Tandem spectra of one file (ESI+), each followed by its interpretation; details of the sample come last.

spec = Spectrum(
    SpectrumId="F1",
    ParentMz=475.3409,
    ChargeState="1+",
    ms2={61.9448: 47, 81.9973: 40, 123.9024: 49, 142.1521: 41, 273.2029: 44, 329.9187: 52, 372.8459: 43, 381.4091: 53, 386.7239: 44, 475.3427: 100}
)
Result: Best ion formula, uncertain: C29H47O5+. This ion alone may not settle the call. Eluted at 543 s.

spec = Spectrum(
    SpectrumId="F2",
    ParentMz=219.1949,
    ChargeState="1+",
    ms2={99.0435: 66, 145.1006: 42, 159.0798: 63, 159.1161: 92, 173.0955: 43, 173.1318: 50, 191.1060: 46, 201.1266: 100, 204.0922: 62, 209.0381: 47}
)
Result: The ion is C12H27O3+. A better scan would help confirm this. Eluted at 546 s.

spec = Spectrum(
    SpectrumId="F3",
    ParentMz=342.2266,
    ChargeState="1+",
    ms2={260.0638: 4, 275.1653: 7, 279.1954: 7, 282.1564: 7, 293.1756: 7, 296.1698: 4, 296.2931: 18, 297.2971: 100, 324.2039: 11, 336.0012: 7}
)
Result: Best ion formula, uncertain: C18H32NO5+. This ion alone may not settle the call. Eluted at 548 s.

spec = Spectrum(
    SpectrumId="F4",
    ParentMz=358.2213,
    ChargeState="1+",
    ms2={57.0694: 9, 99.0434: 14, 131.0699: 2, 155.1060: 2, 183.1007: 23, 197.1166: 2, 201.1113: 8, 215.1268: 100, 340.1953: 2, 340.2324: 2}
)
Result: Formula candidates: C18H32NO6+ 0.89. Under C18H32NO6+: fragment formulas: 215.1268 C11H19O4+, 201.1113 C10H17O4+, 183.1007 C10H15O3+, 99.0434 C5H7O2+, 57.0694 C4H9+. Eluted at 556 s.

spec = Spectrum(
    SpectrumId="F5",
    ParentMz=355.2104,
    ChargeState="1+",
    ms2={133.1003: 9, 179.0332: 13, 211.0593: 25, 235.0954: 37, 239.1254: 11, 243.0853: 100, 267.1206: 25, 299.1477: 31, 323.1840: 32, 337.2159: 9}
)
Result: Formula candidates: C19H31O6+ 0.53. Under C19H31O6+: fragment formulas: 323.1840 C18H27O5+, 299.1477 C15H23O6+, 267.1206 C14H19O5+, 243.0853 C11H15O6+, 211.0593 C10H11O5+, 179.0332 C9H7O4+, 133.1003 C10H13+. Neutral losses: CH4O to 323.1840, C4H8 to 299.1477. Eluted at 559 s.

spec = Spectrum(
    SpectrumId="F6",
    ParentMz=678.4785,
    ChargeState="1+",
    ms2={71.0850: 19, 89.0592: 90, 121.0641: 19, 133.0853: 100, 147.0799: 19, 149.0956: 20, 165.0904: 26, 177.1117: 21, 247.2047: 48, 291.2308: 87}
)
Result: Tentatively CCCCCCCCCc1ccc(OCCOCCOCCOCCOCCOCCOCCOCCOCCOCCO)cc1 or a related isomer (C35H64O11, [M+NH4]+). (p = 0.52). Eluted at 599 s.
Ranked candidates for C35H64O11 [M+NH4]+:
0.17 CCCCCCCCCc1ccc(OCCOCCOCCOCCOCCOCCOCCOCCOCCOCCO)cc1
0.14 CCCCCCC(C)(C)c1ccc(OCCOCCOCCOCCOCCOCCOCCOCCOCCOCCO)cc1
0.06 CC(C)CC(C)CC(C)c1ccc(OCCOCCOCCOCCOCCOCCOCCOCCOCCOCCO)cc1
0.63 none of these
Fragment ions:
m/z 71.0850 C5H11+
m/z 89.0592 C4H9O2+
m/z 121.0641 C8H9O+
m/z 133.0853 C6H13O3+
m/z 147.0799 C10H11O+
m/z 149.0956 C10H13O+
m/z 165.0904 C10H13O2+
m/z 177.1117 C8H17O4+
m/z 247.2047 C17H27O+
m/z 291.2308 C19H31O2+

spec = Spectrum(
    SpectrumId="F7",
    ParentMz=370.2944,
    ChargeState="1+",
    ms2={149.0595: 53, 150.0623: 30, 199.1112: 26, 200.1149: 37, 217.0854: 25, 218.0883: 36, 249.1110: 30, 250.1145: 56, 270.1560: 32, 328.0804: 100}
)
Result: Best ion formula, uncertain: C21H40NO4+. Eluted at 604 s.

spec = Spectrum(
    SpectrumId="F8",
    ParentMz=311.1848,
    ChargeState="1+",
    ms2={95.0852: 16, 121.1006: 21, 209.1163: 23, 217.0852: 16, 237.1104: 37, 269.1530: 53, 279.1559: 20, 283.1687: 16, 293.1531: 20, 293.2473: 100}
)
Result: Best ion formula, uncertain: C17H27O5+. The call may need more than this one scan. Eluted at 606 s.

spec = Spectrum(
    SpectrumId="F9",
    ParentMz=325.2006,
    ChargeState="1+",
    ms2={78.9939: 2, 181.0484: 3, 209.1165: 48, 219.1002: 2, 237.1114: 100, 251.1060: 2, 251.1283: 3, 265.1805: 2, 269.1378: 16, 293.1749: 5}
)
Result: Ion C18H29O5+, likely [M+H]+ of C18H28O5; structure open. (p = 0.81). Eluted at 864 s.
Fragment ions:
m/z 209.1165 C12H17O3+
m/z 237.1114 C13H17O4+ (loss of C5H12O)
m/z 269.1378 C14H21O5+ (loss of C4H8)

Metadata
Source given for the study: environmental samples
Acquired on: LTQ Orbitrap Elite
Study design: Marine dissolved organic matter was collected from a pier over a diel cycle in 2022 and profiled by non-targeted LC-MS/MS in positive mode.
Sample metadata: method: positive mode DDA LC-MS/MS, LTQ Orbitrap Elite; material: seawater dissolved organic matter; extract: PPL solid-phase extraction; setting: coastal pier, diel sampling
Title: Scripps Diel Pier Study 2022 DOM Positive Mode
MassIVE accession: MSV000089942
